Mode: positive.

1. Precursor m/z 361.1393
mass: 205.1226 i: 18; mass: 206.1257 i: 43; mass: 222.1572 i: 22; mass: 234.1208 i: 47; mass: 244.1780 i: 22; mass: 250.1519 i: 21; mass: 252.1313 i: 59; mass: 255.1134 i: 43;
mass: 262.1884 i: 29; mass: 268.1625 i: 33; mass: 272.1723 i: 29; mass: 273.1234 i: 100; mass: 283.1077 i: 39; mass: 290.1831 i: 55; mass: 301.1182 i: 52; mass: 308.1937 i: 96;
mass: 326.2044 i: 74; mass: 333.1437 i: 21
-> Composition C18H21N2O6+; not identified further. This scan alone may not settle the call. Retention 328 s.

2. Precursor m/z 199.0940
mass: 93.0700 i: 55 label: C7H9+; mass: 95.0493 i: 34 label: C6H7O+; mass: 95.0855 i: 29 label: C7H11+; mass: 97.0649 i: 37 label: C6H9O+; mass: 99.0441 i: 37 label: C5H7O2+; mass: 107.0855 i: 46 label: C8H11+ (loss of H5NaO4); mass: 109.0649 i: 26 label: C7H9O+ (loss of CH7NaO3); mass: 111.0805 i: 32 label: C7H11O+ (loss of CH5NaO3);
mass: 121.1012 i: 100; mass: 123.0805 i: 83 label: C8H11O+ (loss of H5NaO3); mass: 135.1169 i: 39; mass: 139.0755 i: 35 label: C8H11O2+ (loss of H5NaO2); mass: 139.1118 i: 35; mass: 141.0911 i: 45 label: C8H13O2+ (loss of H3NaO2); mass: 163.1119 i: 39; mass: 181.0863 i: 24;
mass: 181.1224 i: 50; mass: 199.0947 i: 87 label: C8H16NaO4+ (precursor)
-> Best ion formula, uncertain: C8H16NaO4+. (p = 0.75). Retention 322 s.

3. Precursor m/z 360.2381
mass: 119.0856 i: 29 label: C9H11+; mass: 147.0804 i: 41 label: C10H11O+; mass: 165.0911 i: 39 label: C10H13O2+; mass: 187.1116 i: 29 label: C13H15O+; mass: 193.0860 i: 31 label: C11H13O3+; mass: 203.1432 i: 20; mass: 205.1223 i: 34; mass: 209.1172 i: 27;
mass: 211.0963 i: 22; mass: 231.1380 i: 24 label: C15H19O2+; mass: 233.1174 i: 60; mass: 249.1485 i: 76 label: C15H21O3+; mass: 251.1278 i: 100; mass: 261.1852 i: 18 label: C17H25O2+ (loss of CH9NO4); mass: 267.1591 i: 38 label: C15H23O4+ (loss of C3H11NO2); mass: 289.1796 i: 54 label: C18H25O3+ (loss of H9NO3);
mass: 307.1907 i: 55 label: C18H27O4+ (loss of 2 H2O + NH3); mass: 325.2016 i: 17 label: C18H29O5+ (loss of H2O + NH3)
-> Likely formula C18H30O6 ([M+NH4]+, ion C18H34NO6+). (p = 0.91). Retention 312 s.

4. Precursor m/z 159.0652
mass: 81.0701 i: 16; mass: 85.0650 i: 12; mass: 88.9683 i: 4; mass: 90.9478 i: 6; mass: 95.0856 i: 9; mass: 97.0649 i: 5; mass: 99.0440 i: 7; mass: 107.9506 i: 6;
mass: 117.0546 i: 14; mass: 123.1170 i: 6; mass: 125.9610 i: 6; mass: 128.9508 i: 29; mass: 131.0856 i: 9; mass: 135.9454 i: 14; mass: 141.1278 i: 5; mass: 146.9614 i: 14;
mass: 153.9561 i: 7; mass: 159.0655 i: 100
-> Best ion formula, uncertain: C7H11O4+. May be an in-source fragment. Retention 303 s.

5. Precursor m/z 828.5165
mass: 87.0442 i: 24 label: C4H7O2+; mass: 89.0598 i: 100 label: C4H9O2+ (piece *CCOCCO); mass: 107.0704 i: 2; mass: 113.0597 i: 2; mass: 117.0911 i: 2; mass: 131.0704 i: 4 label: C6H11O3+; mass: 133.0860 i: 63 label: C6H13O3+ (piece *CCOCCOCCO); mass: 158.0735 i: 2;
mass: 175.0955 i: 2; mass: 177.1122 i: 14 label: C8H17O4+ (piece *CCOCCOCCOCCO); mass: 221.1376 i: 2; mass: 277.1081 i: 2; mass: 414.1315 i: 2; mass: 466.9782 i: 2; mass: 531.4877 i: 2; mass: 598.3656 i: 1;
mass: 698.7667 i: 2; mass: 754.3922 i: 2
-> [M+NH4]+ of C36H74O19, probably OCCOCCOCCOCCOCCOCCOCCOCCOCCOCCOCCOCCOCCOCCOCCOCCOCCOCCO. (p = 0.70). Retention 316 s.
Ranked candidates for C36H74O19 [M+NH4]+: OCCOCCOCCOCCOCCOCCOCCOCCOCCOCCOCCOCCOCCOCCOCCOCCOCCOCCO: 0.70 | other: 0.30

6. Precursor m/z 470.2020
mass: 315.1594 i: 19 label: C19H23O4+; mass: 325.1438 i: 28 label: C20H21O4+; mass: 329.1384 i: 26 label: C19H21O5+; mass: 343.1545 i: 38 label: C20H23O5+; mass: 353.1378 i: 31 label: C21H21O5+; mass: 353.1736 i: 19; mass: 361.1648 i: 19 label: C20H25O6+; mass: 371.1487 i: 56 label: C21H23O6+ (loss of CH9NO4);
mass: 371.1873 i: 25; mass: 375.1414 i: 23; mass: 389.1591 i: 68 label: C21H25O7+ (loss of CH7NO3); mass: 399.1382 i: 37; mass: 399.1914 i: 22; mass: 407.1736 i: 36; mass: 417.1500 i: 77; mass: 417.1936 i: 21;
mass: 435.1632 i: 100; mass: 453.1774 i: 46
-> Likely formula C22H28O10 ([M+NH4]+, ion C22H32NO10+). (p = 0.94). Retention 315 s.

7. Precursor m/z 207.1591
mass: 83.0857 i: 5 label: C6H11+; mass: 89.0598 i: 100 label: C4H9O2+; mass: 101.0962 i: 9 label: C6H13O+; mass: 105.0700 i: 4; mass: 107.0703 i: 4; mass: 107.0855 i: 4; mass: 119.0856 i: 5 label: C9H11+ (loss of CH12O4); mass: 133.0859 i: 14 label: C6H13O3+ (loss of C4H10O);
mass: 133.1010 i: 3; mass: 147.0804 i: 4; mass: 147.1169 i: 5; mass: 149.0234 i: 7; mass: 149.0962 i: 9; mass: 151.0965 i: 9 label: C6H15O4+ (loss of C4H8); mass: 161.0961 i: 8; mass: 165.0912 i: 4;
mass: 189.0905 i: 7; mass: 189.1272 i: 7
-> Likely Triethylene glycol monobutyl ether, CCCCOCCOCCOCCO or a close isomer (C10H22O4, [M+H]+). (p = 0.73). Retention 327 s.
Ranked candidates for C10H22O4 [M+H]+: Triethylene glycol monobutyl ether, CCCCOCCOCCOCCO: 0.18 | other: 0.82

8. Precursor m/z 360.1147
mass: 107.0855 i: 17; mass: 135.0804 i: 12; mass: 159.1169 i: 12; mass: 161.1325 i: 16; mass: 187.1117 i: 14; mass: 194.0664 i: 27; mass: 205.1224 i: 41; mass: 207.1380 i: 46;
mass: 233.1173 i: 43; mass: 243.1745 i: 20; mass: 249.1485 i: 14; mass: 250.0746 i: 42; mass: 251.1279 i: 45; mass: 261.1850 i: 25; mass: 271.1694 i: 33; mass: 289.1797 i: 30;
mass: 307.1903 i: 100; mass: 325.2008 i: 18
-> Reads as calcium adduct ion (CaC14H26NO5S+). (p = 0.56). Retention 322 s.

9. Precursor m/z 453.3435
mass: 81.0701 i: 4 label: C6H9+; mass: 89.0599 i: 7; mass: 96.0807 i: 11 label: C6H10N+; mass: 107.0855 i: 4 label: C8H11+; mass: 113.1073 i: 7 label: C6H13N2+; mass: 114.0914 i: 100 label: C6H12NO+; mass: 209.1649 i: 20 label: C12H21N2O+; mass: 226.1918 i: 11 label: C12H24N3O+;
mass: 227.1757 i: 6 label: C12H23N2O2+; mass: 228.1601 i: 15 label: C12H22NO3+; mass: 322.2484 i: 10 label: C18H32N3O2+; mass: 326.1235 i: 15; mass: 339.2760 i: 6 label: C18H35N4O2+; mass: 341.2445 i: 7 label: C18H33N2O4+; mass: 435.3323 i: 7 label: C24H43N4O3+ (loss of H2O); mass: 444.3389 i: 27;
mass: 444.8411 i: 13; mass: 453.3432 i: 16 label: C24H45N4O4+ (precursor)
-> Tentatively O=C1CCCCCNC(=O)CCCCCNC(=O)CCCCCNC(=O)CCCCCN1 (C24H44N4O4, [M+H]+). (p = 0.54). Retention 337 s.
Ranked candidates for C24H44N4O4 [M+H]+: O=C1CCCCCNC(=O)CCCCCNC(=O)CCCCCNC(=O)CCCCCN1: 0.54 | other: 0.46

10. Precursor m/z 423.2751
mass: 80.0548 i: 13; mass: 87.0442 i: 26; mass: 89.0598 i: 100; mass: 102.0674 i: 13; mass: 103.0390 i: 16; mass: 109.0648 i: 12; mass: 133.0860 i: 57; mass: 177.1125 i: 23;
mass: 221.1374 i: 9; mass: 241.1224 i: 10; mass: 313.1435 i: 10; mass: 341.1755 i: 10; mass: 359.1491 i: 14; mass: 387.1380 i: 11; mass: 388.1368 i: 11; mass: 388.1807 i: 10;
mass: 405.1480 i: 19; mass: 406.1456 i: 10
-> Small ions: 133.0860 C6H13O3+, 109.0648 C7H9O+, 103.0390 C4H7O3+, 89.0598 C4H9O2+, 87.0442 C4H7O2+. Retention 319 s.

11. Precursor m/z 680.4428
mass: 81.0701 i: 5 label: C6H9+; mass: 87.0442 i: 17 label: C4H7O2+; mass: 89.0598 i: 100 label: C4H9O2+; mass: 99.0805 i: 21 label: C6H11O+; mass: 103.0754 i: 9 label: C5H11O2+; mass: 107.0703 i: 3; mass: 113.0963 i: 4; mass: 131.0704 i: 5 label: C6H11O3+;
mass: 133.0860 i: 69 label: C6H13O3+; mass: 143.1068 i: 5 label: C8H15O2+; mass: 147.1018 i: 3; mass: 177.1122 i: 19 label: C8H17O4+; mass: 195.1227 i: 3; mass: 221.1385 i: 3; mass: 239.1488 i: 2; mass: 283.1750 i: 3;
mass: 327.2018 i: 2; mass: 663.4164 i: 10 label: C30H63O15+ (loss of NH3)
-> Tentatively OCCOCCOCCOCCOCCOCCOCCCCOCCOCCOCCOCCOCCOCCOCCO or a related isomer (C30H62O15, [M+NH4]+). Likely class: Organooxygen compounds. (p = 0.52). Retention 339 s.
Ranked candidates for C30H62O15 [M+NH4]+: CCOCCOCCOCCOCCOCCOCCOCCOCCOCCOCCOCCOCCOCCOCCO: 0.30 | OCCOCCOCCOCCOCCOCCOCCCCOCCOCCOCCOCCOCCOCCOCCO: 0.17 | other: 0.53

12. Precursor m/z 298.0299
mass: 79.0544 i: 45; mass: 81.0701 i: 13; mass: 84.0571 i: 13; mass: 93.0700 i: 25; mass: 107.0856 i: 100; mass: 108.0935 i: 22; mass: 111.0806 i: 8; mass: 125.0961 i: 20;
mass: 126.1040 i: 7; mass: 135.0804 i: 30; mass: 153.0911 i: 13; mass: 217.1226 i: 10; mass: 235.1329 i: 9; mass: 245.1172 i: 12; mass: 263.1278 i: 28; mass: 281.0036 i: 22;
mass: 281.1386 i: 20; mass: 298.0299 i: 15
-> Ranked ion formulas (unconfirmed): C13H13ClNO3S+ (score 0.55, explains 71%). The first would be C13H12ClNO3S as [M+H]+. Assuming C13H13ClNO3S+: assigned ions: 281.0036 C13H10ClO3S+, 135.0804 C9H11O+, 111.0806 C7H11O+, 107.0856 C8H11+, 93.0700 C7H9+, 81.0701 C6H9+, 79.0544 C6H7+. Precursor loses NH3 to 281.0036. Retention 332 s.

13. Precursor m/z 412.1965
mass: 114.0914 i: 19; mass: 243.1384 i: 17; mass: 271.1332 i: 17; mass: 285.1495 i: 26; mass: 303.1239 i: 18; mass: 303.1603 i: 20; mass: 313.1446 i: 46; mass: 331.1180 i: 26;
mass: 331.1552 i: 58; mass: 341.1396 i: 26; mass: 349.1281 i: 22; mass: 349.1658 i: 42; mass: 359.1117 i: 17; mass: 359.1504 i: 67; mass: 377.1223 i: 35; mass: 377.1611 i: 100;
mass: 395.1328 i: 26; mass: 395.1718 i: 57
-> Likely formula C20H26O8 ([M+NH4]+, ion C20H30NO8+). Retention 308 s.

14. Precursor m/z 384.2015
mass: 243.1381 i: 21 label: C16H19O2+; mass: 257.1175 i: 24 label: C16H17O3+; mass: 257.1538 i: 23 label: C17H21O2+; mass: 275.1279 i: 26 label: C16H19O4+; mass: 285.1125 i: 26 label: C17H17O4+ (loss of C2H13NO3); mass: 285.1487 i: 39 label: C18H21O3+ (loss of CH9NO4); mass: 303.1229 i: 51 label: C17H19O5+ (loss of C2H11NO2); mass: 303.1591 i: 52 label: C18H23O4+ (loss of CH7NO3);
mass: 313.1436 i: 28 label: C19H21O4+ (loss of H9NO3); mass: 321.1334 i: 50 label: C17H21O6+ (loss of C2H9NO); mass: 321.1703 i: 26 label: C18H25O5+ (loss of CH5NO2); mass: 331.1176 i: 44; mass: 331.1543 i: 77 label: C19H23O5+ (loss of 2 H2O + NH3); mass: 349.1277 i: 100; mass: 349.1652 i: 91 label: C19H25O6+ (loss of H2O + NH3); mass: 367.1385 i: 74;
mass: 367.1765 i: 48; mass: 384.2070 i: 21
-> Likely formula C19H26O7 ([M+NH4]+, ion C19H30NO7+). (p = 0.99). Retention 313 s.

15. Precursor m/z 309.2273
mass: 93.0700 i: 17 label: C7H9+; mass: 97.0648 i: 15 label: C6H9O+; mass: 99.0442 i: 21 label: C5H7O2+; mass: 99.0806 i: 16 label: C6H11O+; mass: 107.0856 i: 15 label: C8H11+; mass: 109.0650 i: 18 label: C7H9O+; mass: 117.0911 i: 100 label: C6H13O2+; mass: 123.0805 i: 26 label: C8H11O+;
mass: 135.0804 i: 15 label: C9H11O+; mass: 175.1331 i: 19 label: C9H19O3+; mass: 203.1069 i: 15; mass: 245.1170 i: 17; mass: 245.1542 i: 16; mass: 249.1105 i: 18; mass: 263.1288 i: 15; mass: 273.1497 i: 24;
mass: 291.1240 i: 25; mass: 291.1607 i: 27
-> Best ion formula, uncertain: C15H33O6+. This scan alone may not settle the call. (p = 0.77). Retention 341 s.
Ranked candidates for C15H32O6 [M+H]+: PPG (5), CC(O)COC(C)COC(C)COC(C)COC(C)CO: 0.15 | CC(O)COC(C)COCC(C)OCC(C)OCC(C)O: 0.04 | CC(O)COCC(C)OC(C)COCC(C)OC(C)CO: 0.03 | other: 0.78

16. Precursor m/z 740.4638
mass: 87.0442 i: 20 label: C4H7O2+; mass: 89.0598 i: 100 label: C4H9O2+ (piece *CCOCCO); mass: 107.0704 i: 2; mass: 113.0598 i: 1; mass: 117.0911 i: 2; mass: 131.0704 i: 6 label: C6H11O3+; mass: 133.0860 i: 61 label: C6H13O3+ (piece *CCOCCOCCO); mass: 175.0967 i: 4;
mass: 177.1122 i: 17 label: C8H17O4+ (piece *CCOCCOCCOCCO); mass: 221.1382 i: 3; mass: 283.1762 i: 2; mass: 723.4302 i: 3; mass: 740.4642 i: 1 label: C32H70NO17+ (precursor)
-> [M+NH4]+ of C32H66O17, probably HO-PEG16-OH, OCCOCCOCCOCCOCCOCCOCCOCCOCCOCCOCCOCCOCCOCCOCCOCCO. (p = 0.84). Retention 299 s.
Ranked candidates for C32H66O17 [M+NH4]+: HO-PEG16-OH, OCCOCCOCCOCCOCCOCCOCCOCCOCCOCCOCCOCCOCCOCCOCCOCCO: 0.84 | other: 0.16

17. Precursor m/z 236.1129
mass: 99.0441 i: 1; mass: 101.0597 i: 14 label: C5H9O2+; mass: 102.0631 i: 11; mass: 117.0546 i: 3; mass: 159.0653 i: 100 label: C7H11O4+ (loss of C2H7NO2); mass: 219.1049 i: 2
-> [M+NH4]+ of C9H14O6, probably triacetin, CC(=O)OCC(COC(C)=O)OC(C)=O. (p = 0.73). Retention 307 s.
Ranked candidates for C9H14O6 [M+NH4]+: triacetin, CC(=O)OCC(COC(C)=O)OC(C)=O: 0.73 | 1,1-diacetyloxypropan-2-yl acetate, CC(=O)OC(C)C(OC(C)=O)OC(C)=O: 0.06 | other: 0.21

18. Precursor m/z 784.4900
mass: 87.0442 i: 21 label: C4H7O2+; mass: 89.0598 i: 100 label: C4H9O2+ (piece *CCOCCO); mass: 107.0702 i: 2; mass: 113.0597 i: 2; mass: 117.0911 i: 4; mass: 131.0703 i: 7 label: C6H11O3+; mass: 133.0860 i: 65 label: C6H13O3+ (piece *CCOCCOCCO); mass: 175.0965 i: 4;
mass: 177.1124 i: 16 label: C8H17O4+ (piece *CCOCCOCCOCCO); mass: 219.1226 i: 1; mass: 221.1381 i: 2; mass: 268.9738 i: 1; mass: 394.0621 i: 1; mass: 767.4554 i: 1
-> [M+NH4]+ of C34H70O18, probably HO-PEG17-OH, OCCOCCOCCOCCOCCOCCOCCOCCOCCOCCOCCOCCOCCOCCOCCOCCOCCO. (p = 0.87). Retention 309 s.
Ranked candidates for C34H70O18 [M+NH4]+: HO-PEG17-OH, OCCOCCOCCOCCOCCOCCOCCOCCOCCOCCOCCOCCOCCOCCOCCOCCOCCO: 0.87 | other: 0.13

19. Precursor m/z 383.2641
mass: 75.0443 i: 90 label: C3H7O2+; mass: 97.0648 i: 47 label: C6H9O+; mass: 99.0803 i: 28 label: C6H11O+; mass: 113.0597 i: 38 label: C6H9O2+; mass: 115.0754 i: 77 label: C6H11O2+; mass: 117.0910 i: 31 label: C6H13O2+; mass: 133.0860 i: 100 label: C6H13O3+; mass: 173.1176 i: 47 label: C9H17O3+;
mass: 191.1278 i: 34 label: C9H19O4+; mass: 273.1489 i: 28; mass: 301.1437 i: 43; mass: 319.1545 i: 36; mass: 320.1560 i: 29; mass: 330.1405 i: 29; mass: 347.1495 i: 45; mass: 348.1513 i: 55;
mass: 365.1597 i: 36; mass: 366.1608 i: 58
-> Likely formula C18H38O8 ([M+H]+, ion C18H39O8+). (p = 0.86). Retention 316 s.

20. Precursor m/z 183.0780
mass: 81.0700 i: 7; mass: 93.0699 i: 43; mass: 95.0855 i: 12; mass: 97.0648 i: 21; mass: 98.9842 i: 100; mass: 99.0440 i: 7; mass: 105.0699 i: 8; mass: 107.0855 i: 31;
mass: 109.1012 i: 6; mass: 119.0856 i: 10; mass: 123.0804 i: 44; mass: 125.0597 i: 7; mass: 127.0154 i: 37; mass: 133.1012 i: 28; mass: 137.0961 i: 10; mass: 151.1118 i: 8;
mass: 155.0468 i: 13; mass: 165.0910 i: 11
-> Likely Triethyl phosphate, CCOP(=O)(OCC)OCC or a close isomer (C6H15O4P, [M+H]+). Some main peaks are unassigned, so the spectrum may be mixed. Retention 331 s.

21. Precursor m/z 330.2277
mass: 99.0442 i: 23 label: C5H7O2+; mass: 109.0649 i: 28 label: C7H9O+; mass: 123.0805 i: 15 label: C8H11O+; mass: 127.0755 i: 14 label: C7H11O2+; mass: 167.1069 i: 25 label: C10H15O2+; mass: 209.1173 i: 43; mass: 231.1381 i: 27 label: C15H19O2+ (loss of C2H13NO3); mass: 235.1328 i: 15 label: C14H19O3+ (loss of C3H13NO2);
mass: 249.1124 i: 18; mass: 249.1490 i: 38 label: C15H21O3+ (loss of C2H11NO2); mass: 259.1336 i: 14; mass: 267.1233 i: 22; mass: 267.1594 i: 100 label: C15H23O4+ (loss of C2H9NO); mass: 277.1080 i: 15; mass: 277.1435 i: 39; mass: 295.1177 i: 36;
mass: 295.1542 i: 52; mass: 313.1279 i: 27
-> Tentatively Arteether, CCOC1OC2OC3(C)CCC4C(C)CCC(C1C)C24OO3 or a related isomer (C17H28O5, [M+NH4]+). (p = 0.60). Retention 319 s.
Ranked candidates for C17H28O5 [M+NH4]+: Arteether, CCOC1OC2OC3(C)CCC4C(C)CCC(C1C)C24OO3: 0.20 | other: 0.80

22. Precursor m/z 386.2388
mass: 80.0546 i: 15; mass: 87.0441 i: 40 label: C4H7O2+; mass: 89.0598 i: 100 label: C4H9O2+; mass: 102.0677 i: 15; mass: 103.0390 i: 88 label: C4H7O3+; mass: 103.0753 i: 19 label: C5H11O2+; mass: 133.0859 i: 69 label: C6H13O3+; mass: 177.1122 i: 29 label: C8H17O4+;
mass: 259.1331 i: 14; mass: 287.1277 i: 17; mass: 305.1383 i: 27; mass: 315.1224 i: 12; mass: 323.1492 i: 21; mass: 333.1330 i: 30; mass: 333.1702 i: 16; mass: 351.1438 i: 51;
mass: 351.1810 i: 14; mass: 369.1544 i: 28
-> Likely formula C16H32O9 ([M+NH4]+, ion C16H36NO9+). (p = 0.75). Retention 307 s.

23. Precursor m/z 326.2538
mass: 99.0805 i: 4 label: C6H11O+; mass: 101.0963 i: 3; mass: 107.0855 i: 7 label: C8H11+; mass: 115.0755 i: 7 label: C6H11O2+; mass: 117.0911 i: 100 label: C6H13O2+; mass: 175.1330 i: 33 label: C9H19O3+; mass: 193.1436 i: 8 label: C9H21O4+; mass: 233.1749 i: 7 label: C12H25O4+ (loss of C3H11NO2);
mass: 245.1176 i: 3; mass: 251.1851 i: 3; mass: 263.1282 i: 3; mass: 273.1125 i: 2; mass: 273.1489 i: 2; mass: 291.1233 i: 5; mass: 291.1595 i: 4; mass: 309.1336 i: 7;
mass: 309.1696 i: 3; mass: 309.2274 i: 49 label: C15H33O6+ (loss of NH3)
-> Tentatively PPG (5), CC(O)COC(C)COC(C)COC(C)COC(C)CO or a related isomer (C15H32O6, [M+NH4]+). (p = 0.55). Retention 335 s.
Ranked candidates for C15H32O6 [M+NH4]+: PPG (5), CC(O)COC(C)COC(C)COC(C)COC(C)CO: 0.33 | OCCCOCCCOCCCOCCCOCCCO: 0.22 | CC(O)COCC(C)OCC(C)OCC(C)OCC(C)O (in silico): 0.06 | CC(O)COC(C)COCC(C)OCC(C)OCC(C)O: 0.04 | CC(O)COCC(C)OC(C)COCC(C)OC(C)CO: 0.03 | other: 0.32

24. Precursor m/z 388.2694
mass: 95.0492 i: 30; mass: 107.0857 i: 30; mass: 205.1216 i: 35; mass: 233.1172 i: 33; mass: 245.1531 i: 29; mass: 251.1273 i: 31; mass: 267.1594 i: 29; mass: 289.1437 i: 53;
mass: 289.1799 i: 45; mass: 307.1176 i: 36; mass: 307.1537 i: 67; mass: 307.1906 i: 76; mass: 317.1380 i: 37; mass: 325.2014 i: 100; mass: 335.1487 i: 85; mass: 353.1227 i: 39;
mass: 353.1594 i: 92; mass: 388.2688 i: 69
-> Best ion formula, uncertain: C20H38NO6+. This scan alone may not settle the call. Some main peaks are unassigned, so the spectrum may be mixed. Retention 326 s.

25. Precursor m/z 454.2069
mass: 267.1386 i: 28; mass: 309.1489 i: 37 label: C20H21O3+; mass: 313.1437 i: 32 label: C19H21O4+; mass: 327.1223 i: 33 label: C19H19O5+; mass: 327.1595 i: 44 label: C20H23O4+; mass: 337.1438 i: 27 label: C21H21O4+; mass: 345.1330 i: 28 label: C19H21O6+; mass: 355.1543 i: 63 label: C21H23O5+ (loss of CH9NO4);
mass: 373.1208 i: 40; mass: 373.1671 i: 77; mass: 383.1490 i: 41 label: C22H23O6+ (loss of H9NO3); mass: 391.1326 i: 40; mass: 391.1834 i: 33 label: C17H29NO9+•; mass: 401.1605 i: 82 label: C22H25O7+ (loss of 2 H2O + NH3); mass: 419.1314 i: 71; mass: 419.1785 i: 100;
mass: 437.1396 i: 33; mass: 437.1914 i: 55
-> Composition C22H32NO9+; not identified further. (p = 0.99). Retention 300 s.

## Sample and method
Source given for the study: environmental samples
Instrument: Q Exactive
Study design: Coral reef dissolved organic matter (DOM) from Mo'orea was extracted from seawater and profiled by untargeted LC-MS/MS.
Setting: coral reef, Mo'orea
Method: Q Exactive LC-MS/MS, PPL extract
Material: seawater DOM (PPL extract)
Project: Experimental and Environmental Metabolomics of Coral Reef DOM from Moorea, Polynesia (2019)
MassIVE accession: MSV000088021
